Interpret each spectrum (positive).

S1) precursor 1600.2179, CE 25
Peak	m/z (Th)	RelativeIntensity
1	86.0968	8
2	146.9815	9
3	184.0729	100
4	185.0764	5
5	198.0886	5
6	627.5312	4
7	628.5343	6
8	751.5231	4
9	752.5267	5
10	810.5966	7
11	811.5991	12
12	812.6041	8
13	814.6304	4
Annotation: Best ion formula, uncertain: C90H173N2O16P2+. tR 699 s.
Peak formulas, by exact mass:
198.0886 C6H17NO4P+
184.0729 C5H15NO4P+
86.0968 C5H12N+

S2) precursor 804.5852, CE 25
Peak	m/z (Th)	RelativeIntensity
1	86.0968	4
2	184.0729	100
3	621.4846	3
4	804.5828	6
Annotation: Best ion formula, uncertain: C47H83NO7P+. This scan alone may not settle the call. (p = 0.78). tR 558 s.
Peak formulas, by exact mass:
804.5828 C47H83NO7P+ (precursor)
184.0729 C5H15NO4P+
86.0968 C5H12N+

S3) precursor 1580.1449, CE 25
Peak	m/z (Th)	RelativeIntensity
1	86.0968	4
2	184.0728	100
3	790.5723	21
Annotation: A weak lead: PC O-38:7, C46H80NO7P, [2M+H]+. This ion alone may not settle the call. (p = 0.62). tR 577 s.
Peak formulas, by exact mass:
184.0728 C5H15NO4P+
86.0968 C5H12N+

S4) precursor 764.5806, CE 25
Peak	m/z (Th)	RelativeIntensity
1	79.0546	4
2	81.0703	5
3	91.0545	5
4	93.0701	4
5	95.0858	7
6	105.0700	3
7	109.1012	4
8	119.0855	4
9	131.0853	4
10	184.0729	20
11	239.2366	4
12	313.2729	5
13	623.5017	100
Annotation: Small ions: 95.0858 C7H11+, 81.0703 C6H9+. No formula scored well. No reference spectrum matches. The spectrum may be mixed. tR 565 s.

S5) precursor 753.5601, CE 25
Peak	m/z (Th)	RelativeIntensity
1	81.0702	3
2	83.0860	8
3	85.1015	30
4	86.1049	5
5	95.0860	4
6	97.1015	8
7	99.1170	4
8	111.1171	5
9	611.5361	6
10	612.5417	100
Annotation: Composition C43H79NO7P+; not identified further. Class: Glycerophospholipids. The selected precursor is its M+1 isotope peak. (p = 0.93). tR 637 s.

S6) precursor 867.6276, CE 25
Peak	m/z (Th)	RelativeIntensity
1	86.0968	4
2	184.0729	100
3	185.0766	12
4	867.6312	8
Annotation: Best ion formula, uncertain: C49H89NO9P+. tR 572 s.

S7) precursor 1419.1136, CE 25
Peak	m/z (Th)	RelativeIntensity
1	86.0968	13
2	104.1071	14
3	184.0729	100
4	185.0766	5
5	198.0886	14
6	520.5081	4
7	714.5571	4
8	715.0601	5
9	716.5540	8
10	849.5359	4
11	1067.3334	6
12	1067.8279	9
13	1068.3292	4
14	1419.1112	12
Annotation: Small ions: 104.1071 C5H14NO+, 86.0968 C5H12N+. No formula scored well. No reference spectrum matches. tR 553 s.

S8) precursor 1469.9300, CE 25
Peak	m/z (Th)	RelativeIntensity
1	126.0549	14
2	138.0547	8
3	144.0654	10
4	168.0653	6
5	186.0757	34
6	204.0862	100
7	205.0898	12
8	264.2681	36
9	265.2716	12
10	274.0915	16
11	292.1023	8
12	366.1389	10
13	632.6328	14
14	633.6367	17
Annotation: Tentatively GM2 d18:1/24:0, CCCCCCCCCCCCCC=CC(O)C(COC1OC(CO)C(OC2OC(CO)C(OC3OC(CO)C(O)C(O)C3NC(C)=O)C(OC3(C(=O)O)CC(O)C(NC(C)=O)C(C(O)C(O)CO)O3)C2O)C(O)C1O)NC(=O)CCCCCCCCCCCCCCCCCCCCCCC or a related isomer (C73H133N3O26, [M+H]+). Class: Sphingolipids. The selected precursor is its M+1 isotope peak. (p = 0.52). tR 731 s.

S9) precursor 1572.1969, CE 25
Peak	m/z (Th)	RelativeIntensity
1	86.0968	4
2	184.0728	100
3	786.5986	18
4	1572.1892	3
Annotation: Likely the lipid PC 36:2 (C44H84NO8P, [2M+H]+). This ion alone may not settle the call. (p = 0.75). tR 632 s.
Peak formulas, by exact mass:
1572.1892 C88H169N2O16P2+ (precursor)
184.0728 C5H15NO4P+

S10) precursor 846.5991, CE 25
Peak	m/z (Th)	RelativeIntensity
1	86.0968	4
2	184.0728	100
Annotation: Likely formula C49H84NO8P ([M+H]+, ion C49H85NO8P+). Class: Glycerophospholipids. (p = 0.80) The spectrum may be mixed. tR 711 s.
Peak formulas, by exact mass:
184.0728 C5H15NO4P+
86.0968 C5H12N+

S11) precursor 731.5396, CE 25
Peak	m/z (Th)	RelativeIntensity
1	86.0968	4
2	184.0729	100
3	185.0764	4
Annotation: Composition C40H77NO8P+; not identified further. Class: Glycerophospholipids. The selected precursor is its M+1 isotope peak. (p = 0.96). tR 563 s.

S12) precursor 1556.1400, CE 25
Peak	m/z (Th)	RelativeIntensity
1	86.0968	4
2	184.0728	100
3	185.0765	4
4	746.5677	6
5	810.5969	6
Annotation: Best ion formula, uncertain: C90H161N2O14P2+. tR 596 s.
Peak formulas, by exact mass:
184.0728 C5H15NO4P+
86.0968 C5H12N+

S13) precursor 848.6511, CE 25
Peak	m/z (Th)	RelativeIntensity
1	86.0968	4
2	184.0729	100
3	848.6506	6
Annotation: Likely formula C50H90NO7P ([M+H]+, ion C50H91NO7P+). This scan alone may not settle the call. (p = 0.75). tR 669 s.
Peak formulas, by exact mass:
848.6506 C50H91NO7P+ (precursor)
184.0729 C5H15NO4P+

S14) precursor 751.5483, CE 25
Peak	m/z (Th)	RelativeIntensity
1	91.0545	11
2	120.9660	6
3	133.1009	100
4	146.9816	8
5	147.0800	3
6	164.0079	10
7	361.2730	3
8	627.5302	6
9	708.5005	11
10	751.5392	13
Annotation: Small ions: 133.1009 C10H13+, 91.0545 C7H7+. No formula scored well. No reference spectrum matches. tR 693 s.

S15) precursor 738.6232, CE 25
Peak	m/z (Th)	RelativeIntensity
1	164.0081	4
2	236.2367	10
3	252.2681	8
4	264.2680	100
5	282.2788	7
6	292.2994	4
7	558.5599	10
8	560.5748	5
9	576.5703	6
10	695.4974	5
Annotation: Likely the lipid HexCer 38:1;O2 (C44H85NO8, [M+H-H2O]+). (p = 0.81). tR 722 s.
Peak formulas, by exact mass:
576.5703 C38H74NO2+ loss of C6H10O5
558.5599 C38H72NO+ loss of C6H12O6
292.2994 C20H38N+
282.2788 C18H36NO+
264.2680 C18H34N+
252.2681 C17H34N+
236.2367 C16H30N+

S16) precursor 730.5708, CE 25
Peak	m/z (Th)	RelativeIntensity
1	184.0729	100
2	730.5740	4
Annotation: Best ion formula, uncertain: C41H81NO7P+. tR 587 s.
Peak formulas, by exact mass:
730.5740 C41H81NO7P+ (precursor)
184.0729 C5H15NO4P+

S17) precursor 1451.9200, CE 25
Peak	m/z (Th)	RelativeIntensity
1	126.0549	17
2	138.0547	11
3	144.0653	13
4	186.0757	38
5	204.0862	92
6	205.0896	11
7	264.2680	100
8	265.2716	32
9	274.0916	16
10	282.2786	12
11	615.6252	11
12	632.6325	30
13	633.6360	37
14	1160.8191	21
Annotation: Small ions: 144.0653 C6H10NO3+, 138.0547 C7H8NO2+, 126.0549 C6H8NO2+. No formula scored well. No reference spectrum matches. tR 725 s.

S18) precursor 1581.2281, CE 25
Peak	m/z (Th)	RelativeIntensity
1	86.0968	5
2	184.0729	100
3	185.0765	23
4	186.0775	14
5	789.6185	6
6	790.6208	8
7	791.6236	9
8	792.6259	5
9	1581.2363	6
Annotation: Best ion formula, uncertain: C90H172N3O14P2+. tR 701 s.
Peak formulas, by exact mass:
1581.2363 C90H172N3O14P2+ (precursor)
184.0729 C5H15NO4P+
86.0968 C5H12N+

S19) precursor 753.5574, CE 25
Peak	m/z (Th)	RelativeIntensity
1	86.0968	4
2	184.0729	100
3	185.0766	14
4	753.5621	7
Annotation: Best ion formula, uncertain: C43H79NO7P+. tR 550 s.

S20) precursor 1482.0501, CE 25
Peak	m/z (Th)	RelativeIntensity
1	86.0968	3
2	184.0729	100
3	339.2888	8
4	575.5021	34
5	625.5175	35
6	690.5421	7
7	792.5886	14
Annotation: Likely the lipid PC 32:2 (C40H76NO8P, [2M+Na]+). This ion alone may not settle the call. (p = 0.79). tR 591 s.
Peak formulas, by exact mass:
339.2888 C21H39O3+

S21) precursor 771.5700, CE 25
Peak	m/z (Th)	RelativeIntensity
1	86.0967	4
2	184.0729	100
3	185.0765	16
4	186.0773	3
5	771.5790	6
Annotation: Composition C43H81NO8P+; not identified further. Class: Glycerophospholipids. The selected precursor is its M+1 isotope peak. (p = 0.97). tR 592 s.

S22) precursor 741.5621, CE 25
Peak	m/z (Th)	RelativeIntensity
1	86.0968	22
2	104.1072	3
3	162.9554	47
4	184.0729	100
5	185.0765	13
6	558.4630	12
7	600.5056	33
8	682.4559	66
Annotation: Best ion formula, uncertain: C42H79NO7P+. The selected precursor is its M+1 isotope peak. The spectrum may be mixed. tR 551 s.

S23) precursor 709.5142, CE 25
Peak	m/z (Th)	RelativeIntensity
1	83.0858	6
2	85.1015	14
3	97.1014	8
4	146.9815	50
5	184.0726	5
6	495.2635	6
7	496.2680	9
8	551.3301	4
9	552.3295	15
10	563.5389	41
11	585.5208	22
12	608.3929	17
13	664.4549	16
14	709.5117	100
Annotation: Small ions: 97.1014 C7H13+, 85.1015 C6H13+, 83.0858 C6H11+. No formula scored well. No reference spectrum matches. tR 686 s.

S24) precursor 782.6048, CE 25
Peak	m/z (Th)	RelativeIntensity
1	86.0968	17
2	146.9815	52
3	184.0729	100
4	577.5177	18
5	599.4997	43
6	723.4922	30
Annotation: Best ion formula, uncertain: C45H85NO7P+. The call may need more than this one scan. (p = 0.67) The spectrum may be mixed. tR 628 s.
Peak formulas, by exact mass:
577.5177 C37H69O4+
184.0729 C5H15NO4P+
86.0968 C5H12N+

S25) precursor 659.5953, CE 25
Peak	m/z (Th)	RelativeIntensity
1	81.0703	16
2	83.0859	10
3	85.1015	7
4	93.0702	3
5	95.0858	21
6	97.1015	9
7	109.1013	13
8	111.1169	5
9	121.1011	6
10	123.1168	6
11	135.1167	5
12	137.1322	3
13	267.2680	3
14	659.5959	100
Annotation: Likely formula C43H80O5 ([M+H-H2O]+, ion C43H79O4+). (p = 0.90). tR 697 s.
Peak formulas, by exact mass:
659.5959 C43H79O4+ (precursor)
267.2680 C18H35O+
137.1322 C10H17+
135.1167 C10H15+
123.1168 C9H15+
121.1011 C9H13+
111.1169 C8H15+
109.1013 C8H13+
97.1015 C7H13+
95.0858 C7H11+
93.0702 C7H9+
85.1015 C6H13+
83.0859 C6H11+
81.0703 C6H9+

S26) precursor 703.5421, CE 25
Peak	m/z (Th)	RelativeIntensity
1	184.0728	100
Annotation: Best ion formula, uncertain: C39H77NO7P+. The spectrum may be mixed. tR 576 s.

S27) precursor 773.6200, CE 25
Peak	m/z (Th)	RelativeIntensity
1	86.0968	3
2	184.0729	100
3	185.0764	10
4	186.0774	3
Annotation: Likely the lipid PC O-36:2 (C44H86NO7P, [M+H]+). The selected precursor is its M+1 isotope peak. (p = 0.79) The spectrum may be mixed. tR 649 s.

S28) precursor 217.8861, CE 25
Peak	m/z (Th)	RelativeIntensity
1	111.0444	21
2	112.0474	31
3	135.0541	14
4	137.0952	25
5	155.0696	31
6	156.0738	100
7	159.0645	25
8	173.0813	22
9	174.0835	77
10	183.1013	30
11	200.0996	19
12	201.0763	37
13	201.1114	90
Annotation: No formula scored well. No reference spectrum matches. tR 568 s.

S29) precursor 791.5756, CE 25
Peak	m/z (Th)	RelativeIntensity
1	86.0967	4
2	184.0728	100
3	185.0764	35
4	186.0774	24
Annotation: Best ion formula, uncertain: C44H82NNaO7P+. Class: Glycerophospholipids. The selected precursor is its M+1 isotope peak. (p = 0.73) The spectrum may be mixed. tR 693 s.

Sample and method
Sample origin: Homo sapiens
Instrument: ABI Sciex 6600 TripleTOF
This injection: material: Cultured cells; strain: PLC/PRF/5 (PLC) hepatocellular carcinoma cell line; genotype: circLARP2 knockout; chromatography: HILIC; ACQUITY UPLC BEH Amide (100 x 2.1mm,1.7um)
Study: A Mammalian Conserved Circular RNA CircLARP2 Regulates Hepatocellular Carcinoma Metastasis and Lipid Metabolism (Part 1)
